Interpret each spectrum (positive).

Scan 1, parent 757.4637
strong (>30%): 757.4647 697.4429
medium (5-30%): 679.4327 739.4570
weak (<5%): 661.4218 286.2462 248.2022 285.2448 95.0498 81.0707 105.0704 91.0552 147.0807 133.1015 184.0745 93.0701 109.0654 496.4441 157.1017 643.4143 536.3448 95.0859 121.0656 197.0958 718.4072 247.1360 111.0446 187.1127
C42H65N2O10+; most likely C42H64N2O10 as [M+H]+. No structure assigned. (p = 0.72). Eluted at 9.4 min.
Annotated peaks: 81.0707 C6H9+; 91.0552 C7H7+; 93.0701 C7H9+; 95.0498 C6H7O+; 95.0859 C7H11+; 105.0704 C8H9+; 109.0654 C7H9O+; 111.0446 C6H7O2+; 121.0656 C8H9O+; 133.1015 C10H13+; 147.0807 C10H11O+; 157.1017 C12H13+; 187.1127 C13H15O+; 197.0958 C14H13O+; 248.2022 C16H26NO+; 536.3448 C26H50NO10+; 643.4143 C40H55N2O5+; 661.4218 C40H57N2O6+; 679.4327 C40H59N2O7+; 697.4429 C40H61N2O8+; 739.4570 C42H63N2O9+; 757.4647 C42H65N2O10+ (precursor)

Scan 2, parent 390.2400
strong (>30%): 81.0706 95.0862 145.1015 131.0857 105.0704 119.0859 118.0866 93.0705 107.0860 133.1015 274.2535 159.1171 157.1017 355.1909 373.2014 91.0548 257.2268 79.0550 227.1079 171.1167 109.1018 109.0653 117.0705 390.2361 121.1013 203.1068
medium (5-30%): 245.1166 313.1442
Fragments with one fitting formula: 159.1171 C12H15+, 157.1017 C12H13+, 145.1015 C11H13+, 133.1015 C10H13+, 131.0857 C10H11+, 121.1013 C9H13+, 119.0859 C9H11+, 118.0866 C5H12NO2+, 117.0705 C9H9+, 109.1018 C8H13+, 109.0653 C7H9O+, 107.0860 C8H11+, 105.0704 C8H9+, 95.0862 C7H11+, 93.0705 C7H9+, 91.0548 C7H7+, 81.0706 C6H9+, 79.0550 C6H7+. Commonly read as 91.0548 (benzyl or tropylium), though other structures fit. Eluted at 9.4 min.

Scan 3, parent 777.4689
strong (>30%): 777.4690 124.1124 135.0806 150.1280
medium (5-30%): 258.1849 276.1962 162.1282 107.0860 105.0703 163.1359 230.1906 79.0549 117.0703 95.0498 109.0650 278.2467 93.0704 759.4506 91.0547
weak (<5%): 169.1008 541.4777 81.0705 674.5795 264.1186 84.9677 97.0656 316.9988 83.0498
Fragments with one fitting formula: 162.1282 C11H16N+, 150.1280 C10H16N+, 135.0806 C9H11O+, 124.1124 C8H14N+, 117.0703 C9H9+, 109.0650 C7H9O+, 107.0860 C8H11+, 105.0703 C8H9+, 95.0498 C6H7O+, 93.0704 C7H9+, 91.0547 C7H7+, 81.0705 C6H9+, 79.0549 C6H7+. Eluted at 9.4 min.

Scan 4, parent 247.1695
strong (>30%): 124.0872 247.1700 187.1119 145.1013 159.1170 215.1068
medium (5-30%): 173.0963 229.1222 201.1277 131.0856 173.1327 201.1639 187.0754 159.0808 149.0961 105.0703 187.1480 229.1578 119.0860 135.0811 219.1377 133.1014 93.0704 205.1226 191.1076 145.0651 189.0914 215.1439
Composition C16H23O2+; not identified further. (p = 1.00). Eluted at 9.5 min.
Annotated peaks: 93.0704 C7H9+; 105.0703 C8H9+; 119.0860 C9H11+; 131.0856 C10H11+; 133.1014 C10H13+; 135.0811 C9H11O+; 145.0651 C10H9O+; 145.1013 C11H13+; 149.0961 C10H13O+; 159.0808 C11H11O+; 159.1170 C12H15+; 173.0963 C12H13O+; 173.1327 C13H17+; 187.1119 C13H15O+; 187.1480 C14H19+; 189.0914 C12H13O2+; 191.1076 C12H15O2+; 201.1277 C14H17O+; 201.1639 C15H21+; 205.1226 C13H17O2+; 215.1439 C15H19O+; 219.1377 C14H19O2+; 247.1700 C16H23O2+ (precursor)

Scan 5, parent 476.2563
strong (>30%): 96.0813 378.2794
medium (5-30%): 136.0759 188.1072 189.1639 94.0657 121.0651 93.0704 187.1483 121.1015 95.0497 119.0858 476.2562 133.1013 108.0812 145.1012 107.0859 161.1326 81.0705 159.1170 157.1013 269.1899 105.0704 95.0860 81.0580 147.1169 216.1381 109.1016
Fragments with one fitting formula: 161.1326 C12H17+, 159.1170 C12H15+, 157.1013 C12H13+, 147.1169 C11H15+, 145.1012 C11H13+, 136.0759 C8H10NO+, 133.1013 C10H13+, 121.1015 C9H13+, 121.0651 C8H9O+, 119.0858 C9H11+, 109.1016 C8H13+, 108.0812 C7H10N+, 107.0859 C8H11+, 105.0704 C8H9+, 96.0813 C6H10N+, 95.0860 C7H11+, 95.0497 C6H7O+, 94.0657 C6H8N+, 93.0704 C7H9+, 81.0705 C6H9+. Commonly read as 136.0759 (tyrosine immonium), though other structures fit. Ranked ion formulas (unconfirmed): C26H39NO5P+, score 0.34. Eluted at 9.5 min.

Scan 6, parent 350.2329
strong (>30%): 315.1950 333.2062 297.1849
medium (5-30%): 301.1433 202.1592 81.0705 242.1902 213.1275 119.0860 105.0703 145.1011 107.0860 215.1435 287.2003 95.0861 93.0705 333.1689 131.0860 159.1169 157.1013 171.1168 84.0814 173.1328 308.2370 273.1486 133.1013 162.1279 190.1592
Composition C20H32NO4+; not identified further. (p = 1.00). Eluted at 9.5 min.
Annotated peaks: 81.0705 C6H9+; 93.0705 C7H9+; 95.0861 C7H11+; 105.0703 C8H9+; 107.0860 C8H11+; 119.0860 C9H11+; 131.0860 C10H11+; 133.1013 C10H13+; 145.1011 C11H13+; 157.1013 C12H13+; 159.1169 C12H15+; 162.1279 C11H16N+; 171.1168 C13H15+; 173.1328 C13H17+; 190.1592 C13H20N+; 202.1592 C14H20N+; 215.1435 C15H19O+; 242.1902 C17H24N+; 273.1486 C17H21O3+; 333.2062 C20H29O4+

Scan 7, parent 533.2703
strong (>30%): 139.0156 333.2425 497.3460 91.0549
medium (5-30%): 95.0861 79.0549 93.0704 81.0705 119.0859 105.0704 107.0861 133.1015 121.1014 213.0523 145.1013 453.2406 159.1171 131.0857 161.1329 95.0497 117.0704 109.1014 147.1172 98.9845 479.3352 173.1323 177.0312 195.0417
Fragments with one fitting formula: 161.1329 C12H17+, 159.1171 C12H15+, 147.1172 C11H15+, 145.1013 C11H13+, 133.1015 C10H13+, 131.0857 C10H11+, 121.1014 C9H13+, 119.0859 C9H11+, 117.0704 C9H9+, 109.1014 C8H13+, 107.0861 C8H11+, 105.0704 C8H9+, 95.0861 C7H11+, 95.0497 C6H7O+, 93.0704 C7H9+, 91.0549 C7H7+, 81.0705 C6H9+, 79.0549 C6H7+. Commonly read as 91.0549 (benzyl or tropylium), though other structures fit. Eluted at 9.5 min.

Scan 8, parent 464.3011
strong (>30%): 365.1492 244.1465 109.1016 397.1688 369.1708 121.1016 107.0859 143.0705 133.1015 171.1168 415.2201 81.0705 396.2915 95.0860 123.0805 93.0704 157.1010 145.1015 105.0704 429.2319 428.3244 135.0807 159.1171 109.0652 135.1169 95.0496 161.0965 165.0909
Composition C26H42NO6+; not identified further. (p = 0.99). Eluted at 9.5 min.
Annotated peaks: 81.0705 C6H9+; 93.0704 C7H9+; 95.0496 C6H7O+; 95.0860 C7H11+; 105.0704 C8H9+; 107.0859 C8H11+; 109.0652 C7H9O+; 109.1016 C8H13+; 121.1016 C9H13+; 123.0805 C8H11O+; 133.1015 C10H13+; 135.0807 C9H11O+; 135.1169 C10H15+; 143.0705 C7H11O3+; 145.1015 C11H13+; 157.1010 C12H13+; 159.1171 C12H15+; 161.0965 C11H13O+; 165.0909 C10H13O2+; 171.1168 C13H15+; 244.1465 C16H20O2+•

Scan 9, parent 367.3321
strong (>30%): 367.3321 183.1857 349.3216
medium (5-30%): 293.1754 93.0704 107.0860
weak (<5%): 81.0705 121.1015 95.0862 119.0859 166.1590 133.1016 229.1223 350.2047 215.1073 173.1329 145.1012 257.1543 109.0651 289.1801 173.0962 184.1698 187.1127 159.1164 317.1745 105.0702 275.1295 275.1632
Tentative composition C22H43N2O2+. This scan alone may not settle the call. (p = 0.88). Eluted at 9.5 min.
Annotated peaks: 81.0705 C6H9+; 93.0704 C7H9+; 95.0862 C7H11+; 105.0702 C8H9+; 107.0860 C8H11+; 109.0651 C7H9O+; 119.0859 C9H11+; 121.1015 C9H13+; 133.1016 C10H13+; 145.1012 C11H13+; 159.1164 C12H15+; 166.1590 C11H20N+; 173.0962 C12H13O+; 173.1329 C13H17+; 183.1857 C11H23N2+; 184.1698 C11H22NO+; 187.1127 C13H15O+; 349.3216 C22H41N2O+; 367.3321 C22H43N2O2+ (precursor)

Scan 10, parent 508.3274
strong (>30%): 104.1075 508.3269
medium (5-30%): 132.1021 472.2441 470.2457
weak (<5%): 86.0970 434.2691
Tentatively CCC=CCC=CCC=CCC=CCC=CCC(=O)OCC(O)COC(OCC[N+](C)(C)C)C(=O)[O-] or a related isomer (C28H45NO7, [M+H]+). This scan alone may not settle the call. (p = 0.66). Eluted at 9.6 min.
Annotated peaks: 86.0970 C5H12N+; 104.1075 C5H14NO+; 132.1021 C6H14NO2+; 508.3269 C28H46NO7+ (precursor)
Ranked candidates for C28H45NO7 [M+H]+: 66% CCC=CCC=CCC=CCC=CCC=CCC(=O)OCC(O)COC(OCC[N+](C)(C)C)C(=O)[O-]; 34% none of these

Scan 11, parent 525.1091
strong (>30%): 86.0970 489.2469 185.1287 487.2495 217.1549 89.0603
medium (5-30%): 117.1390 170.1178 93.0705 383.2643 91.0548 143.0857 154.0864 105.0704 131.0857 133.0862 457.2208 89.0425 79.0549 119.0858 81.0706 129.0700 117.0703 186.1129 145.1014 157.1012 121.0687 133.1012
Fragments with one fitting formula: 170.1178 C9H16NO2+, 154.0864 C8H12NO2+, 145.1014 C11H13+, 143.0857 C11H11+, 133.1012 C10H13+, 133.0862 C6H13O3+, 131.0857 C10H11+, 129.0700 C10H9+, 119.0858 C9H11+, 117.1390 C6H17N2+, 117.0703 C9H9+, 105.0704 C8H9+, 93.0705 C7H9+, 91.0548 C7H7+, 89.0603 C4H9O2+, 86.0970 C5H12N+, 81.0706 C6H9+, 79.0549 C6H7+. Commonly read as 91.0548 (benzyl or tropylium), 89.0603 (polyethylene glycol unit), 86.0970 (leucine or isoleucine immonium), though other structures fit. Eluted at 9.6 min.

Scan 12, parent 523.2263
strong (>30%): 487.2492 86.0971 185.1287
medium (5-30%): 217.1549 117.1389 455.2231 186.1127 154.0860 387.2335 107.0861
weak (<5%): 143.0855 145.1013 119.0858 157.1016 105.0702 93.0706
Fragments with one fitting formula: 117.1389 C6H17N2+, 107.0861 C8H11+, 86.0971 C5H12N+. Commonly read as 86.0971 (leucine or isoleucine immonium), though other structures fit. Eluted at 9.6 min.

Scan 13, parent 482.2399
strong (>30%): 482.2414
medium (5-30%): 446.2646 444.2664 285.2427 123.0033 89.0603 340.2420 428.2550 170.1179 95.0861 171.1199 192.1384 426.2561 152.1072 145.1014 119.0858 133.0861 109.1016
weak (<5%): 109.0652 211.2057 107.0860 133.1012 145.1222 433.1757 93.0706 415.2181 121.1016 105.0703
Tentative composition C24H36NO9+. This scan alone may not settle the call. (p = 0.79). Eluted at 9.6 min.
Annotated peaks: 89.0603 C4H9O2+; 93.0706 C7H9+; 95.0861 C7H11+; 105.0703 C8H9+; 107.0860 C8H11+; 109.0652 C7H9O+; 109.1016 C8H13+; 119.0858 C9H11+; 121.1016 C9H13+; 133.0861 C6H13O3+; 133.1012 C10H13+; 145.1014 C11H13+; 145.1222 C8H17O2+; 152.1072 C9H14NO+; 170.1179 C9H16NO2+; 192.1384 C12H18NO+; 211.2057 C14H27O+; 482.2414 C24H36NO9+ (precursor)

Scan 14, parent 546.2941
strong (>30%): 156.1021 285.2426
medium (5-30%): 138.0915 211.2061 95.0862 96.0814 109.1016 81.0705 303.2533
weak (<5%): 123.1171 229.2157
Tentative composition C23H48NO11S+. (p = 0.57). Eluted at 9.6 min.
Annotated peaks: 81.0705 C6H9+; 95.0862 C7H11+; 109.1016 C8H13+; 123.1171 C9H15+; 156.1021 C8H14NO2+; 211.2061 C14H27O+; 285.2426 C17H33O3+; 303.2533 C17H35O4+

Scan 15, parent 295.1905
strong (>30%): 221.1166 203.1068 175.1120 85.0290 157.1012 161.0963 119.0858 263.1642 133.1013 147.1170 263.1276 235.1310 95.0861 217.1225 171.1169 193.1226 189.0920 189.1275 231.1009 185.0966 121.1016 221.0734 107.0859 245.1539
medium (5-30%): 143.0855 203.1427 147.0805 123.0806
C17H27O4+; most likely C17H26O4 as [M+H]+. No structure assigned. (p = 0.84). Eluted at 9.6 min.
Annotated peaks: 85.0290 C4H5O2+; 95.0861 C7H11+; 107.0859 C8H11+; 119.0858 C9H11+; 121.1016 C9H13+; 123.0806 C8H11O+; 133.1013 C10H13+; 143.0855 C11H11+; 147.0805 C10H11O+; 147.1170 C11H15+; 157.1012 C12H13+; 161.0963 C11H13O+; 175.1120 C12H15O+; 189.1275 C13H17O+; 193.1226 C12H17O2+; 217.1225 C14H17O2+; 245.1539 C16H21O2+; 263.1642 C16H23O3+

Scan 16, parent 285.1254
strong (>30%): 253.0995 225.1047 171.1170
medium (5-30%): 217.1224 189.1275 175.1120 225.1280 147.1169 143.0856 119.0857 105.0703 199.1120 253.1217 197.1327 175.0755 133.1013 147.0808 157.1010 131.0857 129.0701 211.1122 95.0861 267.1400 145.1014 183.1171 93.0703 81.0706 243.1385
Tentative composition C15H22ClO3+. (p = 0.64). Eluted at 9.6 min.
Annotated peaks: 81.0706 C6H9+; 93.0703 C7H9+; 95.0861 C7H11+; 105.0703 C8H9+; 119.0857 C9H11+; 129.0701 C10H9+; 131.0857 C10H11+; 133.1013 C10H13+; 143.0856 C11H11+; 145.1014 C11H13+; 147.0808 C10H11O+; 147.1169 C11H15+; 157.1010 C12H13+; 171.1170 C13H15+; 175.1120 C12H15O+; 183.1171 C14H15+; 189.1275 C13H17O+; 197.1327 C15H17+; 199.1120 C14H15O+; 217.1224 C14H17O2+; 225.1047 C13H18ClO+; 253.0995 C14H18ClO2+

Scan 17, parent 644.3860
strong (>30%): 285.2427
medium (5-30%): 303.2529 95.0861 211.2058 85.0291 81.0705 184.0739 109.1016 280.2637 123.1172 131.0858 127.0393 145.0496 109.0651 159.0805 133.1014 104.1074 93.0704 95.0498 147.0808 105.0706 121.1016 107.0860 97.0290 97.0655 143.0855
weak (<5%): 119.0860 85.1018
Tentative composition C29H58NO14+. Eluted at 9.6 min.
Annotated peaks: 81.0705 C6H9+; 85.0291 C4H5O2+; 85.1018 C6H13+; 93.0704 C7H9+; 95.0498 C6H7O+; 95.0861 C7H11+; 97.0290 C5H5O2+; 97.0655 C6H9O+; 105.0706 C8H9+; 107.0860 C8H11+; 109.0651 C7H9O+; 109.1016 C8H13+; 119.0860 C9H11+; 121.1016 C9H13+; 123.1172 C9H15+; 127.0393 C6H7O3+; 131.0858 C10H11+; 133.1014 C10H13+; 143.0855 C11H11+; 145.0496 C6H9O4+; 147.0808 C10H11O+; 159.0805 C11H11O+; 184.0739 C9H12O4+•; 211.2058 C14H27O+; 280.2637 C18H34NO+; 285.2427 C17H33O3+

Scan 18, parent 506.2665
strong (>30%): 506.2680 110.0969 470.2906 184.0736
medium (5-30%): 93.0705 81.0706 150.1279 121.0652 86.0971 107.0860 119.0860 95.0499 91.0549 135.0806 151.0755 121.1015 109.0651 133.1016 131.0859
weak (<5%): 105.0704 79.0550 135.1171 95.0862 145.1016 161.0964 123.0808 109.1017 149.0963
Neutral losses: HCl to 470.2906. Fragments with one fitting formula: 150.1279 C10H16N+, 149.0963 C10H13O+, 145.1016 C11H13+, 135.1171 C10H15+, 135.0806 C9H11O+, 133.1016 C10H13+, 131.0859 C10H11+, 123.0808 C8H11O+, 121.1015 C9H13+, 121.0652 C8H9O+, 119.0860 C9H11+, 110.0969 C7H12N+, 109.1017 C8H13+, 109.0651 C7H9O+, 107.0860 C8H11+, 105.0704 C8H9+, 95.0862 C7H11+, 95.0499 C6H7O+, 93.0705 C7H9+, 91.0549 C7H7+, 86.0971 C5H12N+, 81.0706 C6H9+. Eluted at 9.7 min.

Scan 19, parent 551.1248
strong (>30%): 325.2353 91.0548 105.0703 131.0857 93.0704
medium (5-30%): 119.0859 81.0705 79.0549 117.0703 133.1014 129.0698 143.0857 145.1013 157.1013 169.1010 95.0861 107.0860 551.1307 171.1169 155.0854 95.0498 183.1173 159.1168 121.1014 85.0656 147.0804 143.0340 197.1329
Fragments with one fitting formula: 171.1169 C13H15+, 157.1013 C12H13+, 145.1013 C11H13+, 143.0857 C11H11+, 143.0340 C6H7O4+, 133.1014 C10H13+, 131.0857 C10H11+, 129.0698 C10H9+, 121.1014 C9H13+, 119.0859 C9H11+, 117.0703 C9H9+, 107.0860 C8H11+, 105.0703 C8H9+, 95.0861 C7H11+, 95.0498 C6H7O+, 93.0704 C7H9+, 91.0548 C7H7+, 81.0705 C6H9+, 79.0549 C6H7+. Commonly read as 91.0548 (benzyl or tropylium), though other structures fit. Eluted at 9.7 min.

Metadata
Source given for the study: environmental samples
MS platform: Q Exactive
Setting: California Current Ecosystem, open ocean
Material: seawater dissolved organic matter
Extract: solid-phase extraction, PPL cartridge
Project: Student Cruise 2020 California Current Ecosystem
Keywords: DOM, Ocean, CCE
